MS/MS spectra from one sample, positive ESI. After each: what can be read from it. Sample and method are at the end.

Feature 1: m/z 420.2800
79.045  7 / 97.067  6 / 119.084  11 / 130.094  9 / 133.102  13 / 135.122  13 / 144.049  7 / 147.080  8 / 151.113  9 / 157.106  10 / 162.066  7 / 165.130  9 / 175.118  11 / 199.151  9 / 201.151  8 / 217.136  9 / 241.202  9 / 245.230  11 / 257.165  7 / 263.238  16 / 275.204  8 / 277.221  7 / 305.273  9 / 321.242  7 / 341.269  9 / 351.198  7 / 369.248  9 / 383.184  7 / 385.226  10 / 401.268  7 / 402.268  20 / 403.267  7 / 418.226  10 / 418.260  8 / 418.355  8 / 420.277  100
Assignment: Tentative composition C21H42NO5S+. A better scan would help confirm this. RT = 5.9 min

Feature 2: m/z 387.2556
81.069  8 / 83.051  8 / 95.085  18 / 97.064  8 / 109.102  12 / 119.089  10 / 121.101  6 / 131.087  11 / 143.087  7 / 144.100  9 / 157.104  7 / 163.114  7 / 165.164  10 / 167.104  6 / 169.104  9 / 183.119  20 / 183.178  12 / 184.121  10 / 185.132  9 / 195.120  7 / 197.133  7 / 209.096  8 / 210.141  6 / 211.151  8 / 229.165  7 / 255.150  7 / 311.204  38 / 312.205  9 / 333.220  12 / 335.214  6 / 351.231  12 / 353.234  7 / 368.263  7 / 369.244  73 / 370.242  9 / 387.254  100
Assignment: Tentative composition C24H35O4+. A better scan would help confirm this. RT = 5.9 min.
Structure candidates, most likely first: 12alpha-hydroxy-3-oxochola-4,6-dien-24-oate, CC(CCC(=O)O)C1CCC2C3C=CC4=CC(=O)CCC4(C)C3CC(O)C12C as [M+H]+ 25% | 7alpha,12alpha-dihydroxy-3-oxochol-4-en-24-oate, CC(CCC(=O)O)C1CCC2C3C(O)CC4=CC(=O)CCC4(C)C3CC(O)C12C as [M+H-H2O]+ 4% | not listed 71%

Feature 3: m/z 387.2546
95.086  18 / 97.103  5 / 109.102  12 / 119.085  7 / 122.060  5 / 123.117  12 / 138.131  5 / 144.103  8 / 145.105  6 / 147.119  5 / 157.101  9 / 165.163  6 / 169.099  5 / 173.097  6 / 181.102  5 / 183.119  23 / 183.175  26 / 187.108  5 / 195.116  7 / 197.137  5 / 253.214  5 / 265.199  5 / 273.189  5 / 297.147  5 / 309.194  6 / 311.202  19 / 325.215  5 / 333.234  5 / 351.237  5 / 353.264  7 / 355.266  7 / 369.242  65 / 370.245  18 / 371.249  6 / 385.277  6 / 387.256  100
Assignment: Composition C24H35O4+; not identified further. A better scan would help confirm this. RT = 5.9 min

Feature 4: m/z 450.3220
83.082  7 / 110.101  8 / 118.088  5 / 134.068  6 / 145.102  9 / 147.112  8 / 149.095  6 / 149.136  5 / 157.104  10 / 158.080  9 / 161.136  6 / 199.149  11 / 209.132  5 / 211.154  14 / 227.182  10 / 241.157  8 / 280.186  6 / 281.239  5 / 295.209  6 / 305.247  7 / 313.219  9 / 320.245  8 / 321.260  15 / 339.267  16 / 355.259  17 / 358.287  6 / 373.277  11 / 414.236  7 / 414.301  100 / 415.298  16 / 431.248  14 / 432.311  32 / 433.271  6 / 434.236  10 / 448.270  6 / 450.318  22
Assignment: Fragment formulas: 432.311 C26H42NO4+, 414.301 C26H40NO3+. [M+H]+ of C26H43NO5; best candidate, uncertain: glycodeoxycholic acid, CC(CCC(=O)NCC(=O)O)C1CCC2C3CCC4CC(O)CCC4(C)C3CC(O)C12C. Class: Steroids and steroid derivatives. RT = 5.9 min.
Structure candidates for C26H43NO5 [M+H]+, most likely first: glycodeoxycholic acid, CC(CCC(=O)NCC(=O)O)C1CCC2C3CCC4CC(O)CCC4(C)C3CC(O)C12C 56% | not listed 44%

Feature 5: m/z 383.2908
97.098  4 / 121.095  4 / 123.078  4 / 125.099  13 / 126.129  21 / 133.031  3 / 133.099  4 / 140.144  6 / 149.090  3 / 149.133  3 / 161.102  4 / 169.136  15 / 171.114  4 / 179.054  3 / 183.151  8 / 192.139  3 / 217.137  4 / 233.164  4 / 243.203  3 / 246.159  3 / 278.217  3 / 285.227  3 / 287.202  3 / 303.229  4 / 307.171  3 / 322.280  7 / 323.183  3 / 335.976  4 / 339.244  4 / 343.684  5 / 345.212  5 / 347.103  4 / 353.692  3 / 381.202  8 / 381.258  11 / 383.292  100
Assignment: Tentative composition C21H39N2O4+. This ion alone may not settle the call. RT = 6.0 min

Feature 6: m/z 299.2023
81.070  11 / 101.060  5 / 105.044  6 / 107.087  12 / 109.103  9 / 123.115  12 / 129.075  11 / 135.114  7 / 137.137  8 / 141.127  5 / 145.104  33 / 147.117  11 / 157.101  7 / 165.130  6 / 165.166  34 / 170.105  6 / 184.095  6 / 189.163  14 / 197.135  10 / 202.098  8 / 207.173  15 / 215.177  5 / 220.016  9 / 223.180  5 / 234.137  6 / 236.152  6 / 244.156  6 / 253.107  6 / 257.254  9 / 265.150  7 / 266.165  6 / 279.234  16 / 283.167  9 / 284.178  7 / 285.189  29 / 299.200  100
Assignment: Tentative composition C20H27O2+. A better scan would help confirm this. RT = 6.0 min

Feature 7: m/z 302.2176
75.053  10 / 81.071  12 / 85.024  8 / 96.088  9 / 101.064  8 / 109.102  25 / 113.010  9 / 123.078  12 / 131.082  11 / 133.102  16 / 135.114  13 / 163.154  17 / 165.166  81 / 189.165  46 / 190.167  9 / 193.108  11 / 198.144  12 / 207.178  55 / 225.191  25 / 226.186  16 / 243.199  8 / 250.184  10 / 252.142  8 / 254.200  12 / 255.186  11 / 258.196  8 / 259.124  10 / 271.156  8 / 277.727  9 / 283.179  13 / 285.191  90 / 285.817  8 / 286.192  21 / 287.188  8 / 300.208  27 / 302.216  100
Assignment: Tentative composition C16H32NO2S+. A better scan would help confirm this. RT = 6.0 min

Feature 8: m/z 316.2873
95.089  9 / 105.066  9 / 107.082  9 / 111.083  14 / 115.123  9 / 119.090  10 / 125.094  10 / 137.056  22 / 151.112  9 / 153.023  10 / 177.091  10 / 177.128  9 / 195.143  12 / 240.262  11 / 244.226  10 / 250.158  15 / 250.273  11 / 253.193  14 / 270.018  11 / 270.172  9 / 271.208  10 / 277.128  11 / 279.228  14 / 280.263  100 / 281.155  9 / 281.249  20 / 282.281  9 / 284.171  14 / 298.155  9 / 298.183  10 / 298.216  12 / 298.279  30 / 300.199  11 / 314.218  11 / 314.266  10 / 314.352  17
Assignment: Main product ions: 281.249 C18H33O2+, 280.263 C18H34NO+, 244.226 C14H30NO2+, 151.112 C10H15O+. Tentative composition C18H38NO3+. Much of the strong signal is not assigned to this ion. RT = 6.0 min

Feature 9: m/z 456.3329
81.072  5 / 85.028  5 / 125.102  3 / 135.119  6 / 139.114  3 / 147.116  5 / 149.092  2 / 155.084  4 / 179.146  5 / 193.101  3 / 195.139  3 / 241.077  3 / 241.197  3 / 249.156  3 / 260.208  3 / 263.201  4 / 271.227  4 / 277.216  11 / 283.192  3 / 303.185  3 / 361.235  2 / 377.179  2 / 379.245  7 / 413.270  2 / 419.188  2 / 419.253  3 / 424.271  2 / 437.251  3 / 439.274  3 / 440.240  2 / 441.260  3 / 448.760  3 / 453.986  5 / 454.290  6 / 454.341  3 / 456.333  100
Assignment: Tentative composition C25H46NO6+. A better scan would help confirm this. RT = 6.0 min

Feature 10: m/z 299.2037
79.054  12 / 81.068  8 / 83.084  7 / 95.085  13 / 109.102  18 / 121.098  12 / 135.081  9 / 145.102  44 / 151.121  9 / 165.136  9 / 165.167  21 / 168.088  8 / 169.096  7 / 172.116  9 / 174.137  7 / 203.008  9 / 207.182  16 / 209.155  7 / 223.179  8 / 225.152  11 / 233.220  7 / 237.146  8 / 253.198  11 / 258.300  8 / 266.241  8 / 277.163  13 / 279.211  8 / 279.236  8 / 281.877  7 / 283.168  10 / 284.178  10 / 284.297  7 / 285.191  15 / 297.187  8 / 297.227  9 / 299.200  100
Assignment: Tentative composition C20H27O2+. A better scan would help confirm this. RT = 6.0 min

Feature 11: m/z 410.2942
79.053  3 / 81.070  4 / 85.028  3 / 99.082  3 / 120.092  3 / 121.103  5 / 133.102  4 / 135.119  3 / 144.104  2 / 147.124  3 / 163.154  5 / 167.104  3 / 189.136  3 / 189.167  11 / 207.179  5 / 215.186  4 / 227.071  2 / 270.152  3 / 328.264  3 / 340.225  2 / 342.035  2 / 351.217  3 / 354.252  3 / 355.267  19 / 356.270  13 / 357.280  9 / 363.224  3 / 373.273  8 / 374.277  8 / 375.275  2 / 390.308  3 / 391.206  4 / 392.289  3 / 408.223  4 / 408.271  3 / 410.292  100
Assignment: Tentative composition C23H40NO5+. A better scan would help confirm this. RT = 6.0 min

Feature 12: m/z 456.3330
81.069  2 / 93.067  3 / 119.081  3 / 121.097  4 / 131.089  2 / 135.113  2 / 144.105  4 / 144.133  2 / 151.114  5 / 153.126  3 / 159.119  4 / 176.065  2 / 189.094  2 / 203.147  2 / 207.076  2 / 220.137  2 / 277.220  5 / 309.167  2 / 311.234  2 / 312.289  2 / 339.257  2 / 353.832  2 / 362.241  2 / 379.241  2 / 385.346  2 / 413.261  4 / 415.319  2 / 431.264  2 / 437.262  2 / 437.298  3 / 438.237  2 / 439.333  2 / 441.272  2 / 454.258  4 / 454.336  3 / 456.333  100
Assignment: Tentative composition C25H46NO6+. A better scan would help confirm this. RT = 6.0 min

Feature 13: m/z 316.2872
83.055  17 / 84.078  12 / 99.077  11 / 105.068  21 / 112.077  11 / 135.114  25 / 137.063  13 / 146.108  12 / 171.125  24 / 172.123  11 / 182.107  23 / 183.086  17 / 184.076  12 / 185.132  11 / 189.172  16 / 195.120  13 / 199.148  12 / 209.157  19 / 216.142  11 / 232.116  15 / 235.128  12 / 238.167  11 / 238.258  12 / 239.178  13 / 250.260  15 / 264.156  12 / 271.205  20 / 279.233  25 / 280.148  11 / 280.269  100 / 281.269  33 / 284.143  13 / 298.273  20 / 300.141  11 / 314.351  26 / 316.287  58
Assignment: Tentative composition C18H38NO3+. A better scan would help confirm this. Much of the strong signal is not assigned to this ion. RT = 6.1 min

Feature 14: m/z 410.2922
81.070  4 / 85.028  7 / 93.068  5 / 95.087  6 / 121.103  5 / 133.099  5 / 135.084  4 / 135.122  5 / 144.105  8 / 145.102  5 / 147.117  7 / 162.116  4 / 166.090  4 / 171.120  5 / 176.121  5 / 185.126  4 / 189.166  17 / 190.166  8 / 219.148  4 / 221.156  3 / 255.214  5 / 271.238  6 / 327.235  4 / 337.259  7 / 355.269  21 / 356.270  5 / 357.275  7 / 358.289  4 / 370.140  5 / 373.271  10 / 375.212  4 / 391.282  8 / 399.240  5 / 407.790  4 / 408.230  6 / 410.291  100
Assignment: Fragments: 189.166 C14H21+, 147.117 C11H15+, 95.087 C7H11+, 85.028 C4H5O2+. Tentative composition C23H40NO5+. RT = 6.1 min

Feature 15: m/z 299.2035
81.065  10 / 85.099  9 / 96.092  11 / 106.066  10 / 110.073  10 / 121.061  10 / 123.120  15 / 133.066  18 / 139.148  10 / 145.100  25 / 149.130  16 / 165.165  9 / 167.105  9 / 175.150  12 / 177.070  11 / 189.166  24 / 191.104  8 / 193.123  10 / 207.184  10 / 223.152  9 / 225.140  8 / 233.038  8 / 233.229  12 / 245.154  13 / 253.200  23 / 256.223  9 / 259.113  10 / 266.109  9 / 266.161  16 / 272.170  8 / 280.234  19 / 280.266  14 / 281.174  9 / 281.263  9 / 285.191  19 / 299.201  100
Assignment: Tentative composition C20H27O2+. A better scan would help confirm this. RT = 6.1 min

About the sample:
Organism or sample type: Mus musculus
MS platform: maXis
Study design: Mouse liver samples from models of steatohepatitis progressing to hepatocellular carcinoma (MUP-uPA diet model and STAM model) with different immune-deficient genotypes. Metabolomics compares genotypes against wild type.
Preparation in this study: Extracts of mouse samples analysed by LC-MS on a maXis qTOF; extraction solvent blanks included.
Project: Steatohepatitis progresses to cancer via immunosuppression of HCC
